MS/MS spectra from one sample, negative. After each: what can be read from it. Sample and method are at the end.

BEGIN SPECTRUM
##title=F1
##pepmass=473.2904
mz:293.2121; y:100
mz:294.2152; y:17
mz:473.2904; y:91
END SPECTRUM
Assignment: C28H41O6-; most likely C28H42O6 as [M-H]-. No structure assigned. A better scan would help confirm this. Estimated probability 0.83.
Possible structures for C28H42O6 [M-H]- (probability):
- C=C(CCCC1CCC2C3=C(C(=O)CC12C)C1(C)CCC(O)C(C)(O)C1CC3O)C(C)C(=O)O, p=0.10
- Antcamphorol E, C=C(CCC(C)C1CCC2C3=C(C(=O)CC21C)C1(C)CCC(O)C(O)C1CC3O)C(C)C(=O)O, p=0.05
- not listed, p=0.85
Peak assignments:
- 293.2121 C18H29O3- (C10H12O3 lost)
- 473.2904 C28H41O6- precursor

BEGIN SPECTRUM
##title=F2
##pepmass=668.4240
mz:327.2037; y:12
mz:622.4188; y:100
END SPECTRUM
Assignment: The ion is C33H58N5O9-. Estimated probability 1.00.
Peak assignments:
- 327.2037 C15H27N4O4-
- 622.4188 C32H56N5O7- (CH2O2 lost)

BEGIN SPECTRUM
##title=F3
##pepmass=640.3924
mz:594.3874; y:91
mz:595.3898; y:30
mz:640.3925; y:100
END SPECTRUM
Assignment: The ion is C31H54N5O9-. Likely class: Peptidomimetics. A better scan would help confirm this. Estimated probability 0.98.
Peak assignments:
- 594.3874 C30H52N5O7- (CH2O2 lost)
- 640.3925 C31H54N5O9- precursor

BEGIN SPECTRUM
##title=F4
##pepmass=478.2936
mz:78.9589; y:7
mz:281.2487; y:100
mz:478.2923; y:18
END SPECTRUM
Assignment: A weak lead: LPE 18:1, C23H46NO7P, [M-H]-. Estimated probability 0.56.
Peak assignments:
- 78.9589 O3P-
- 281.2487 C18H33O2- (C5H12NO5P lost)
- 478.2923 C23H45NO7P- precursor

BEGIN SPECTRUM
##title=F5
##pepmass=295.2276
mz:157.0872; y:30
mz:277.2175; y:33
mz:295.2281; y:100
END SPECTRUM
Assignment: A weak lead: FA 18:2;O, C18H32O3, [M-H]-. Estimated probability 0.56.
Peak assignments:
- 157.0872 C8H13O3- (C10H18 lost)
- 277.2175 C18H29O2- (H2O lost)
- 295.2281 C18H31O3- precursor

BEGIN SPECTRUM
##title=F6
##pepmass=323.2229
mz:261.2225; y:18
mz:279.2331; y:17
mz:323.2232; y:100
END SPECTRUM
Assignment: C19H31O4-; most likely C19H32O4 as [M-H]-. No structure assigned. Estimated probability 0.99.
Peak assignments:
- 261.2225 C18H29O- (CH2O3 lost)
- 279.2331 C18H31O2- (CO2 lost)
- 323.2232 C19H31O4- precursor

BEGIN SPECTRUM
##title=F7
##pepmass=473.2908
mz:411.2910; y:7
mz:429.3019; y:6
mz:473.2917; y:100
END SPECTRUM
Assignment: C28H41O6-; most likely C28H42O6 as [M-H]-. No structure assigned. Estimated probability 0.90.
Possible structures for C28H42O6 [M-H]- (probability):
- C=C(CCCC1CCC2C3=C(C(=O)CC12C)C1(C)CCC(O)C(C)(O)C1CC3O)C(C)C(=O)O, p=0.11
- Antcamphorol E, C=C(CCC(C)C1CCC2C3=C(C(=O)CC21C)C1(C)CCC(O)C(O)C1CC3O)C(C)C(=O)O, p=0.05
- not listed, p=0.84
Peak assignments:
- 411.2910 C27H39O3- (CH2O3 lost)
- 429.3019 C27H41O4- (CO2 lost)
- 473.2917 C28H41O6- precursor

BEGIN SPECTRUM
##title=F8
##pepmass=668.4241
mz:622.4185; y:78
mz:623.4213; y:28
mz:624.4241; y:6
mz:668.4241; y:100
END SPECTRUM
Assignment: Best ion formula, uncertain: C33H58N5O9-. Estimated probability 0.57.
Peak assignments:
- 622.4185 C32H56N5O7- (CH2O2 lost)
- 668.4241 C33H58N5O9- precursor
